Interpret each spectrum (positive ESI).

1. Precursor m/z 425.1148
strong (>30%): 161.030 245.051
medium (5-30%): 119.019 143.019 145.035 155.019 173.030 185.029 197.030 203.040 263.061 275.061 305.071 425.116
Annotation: Precursor loses C6H10O5 to 263.061, C6H12O6 to 245.051. CE 27.5.

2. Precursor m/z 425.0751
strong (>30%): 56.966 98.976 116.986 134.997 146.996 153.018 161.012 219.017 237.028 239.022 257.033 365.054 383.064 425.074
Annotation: Probably not a sample metabolite as such: calcium adduct ion, CaC17H21O10+. CE 27.5.

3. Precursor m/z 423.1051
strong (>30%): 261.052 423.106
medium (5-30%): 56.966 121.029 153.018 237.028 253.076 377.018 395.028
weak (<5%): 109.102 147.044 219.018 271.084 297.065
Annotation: Ion formula probably C21H20NaO8+. CE 27.5.
Peaks: 109.102 = C8H13+; 121.029 = C7H5O2+; 147.044 = C9H7O2+; 153.018 = C7H5O4+; 261.052 = C15H10NaO3+; 423.106 = C21H20NaO8+ (precursor)

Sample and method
Organism listed for the study: Cheniella glauca
Mass spectrometer: Q Exactive
Project: Reference metabolome of Cheniella glauca, several tissues, redundant spectra removed
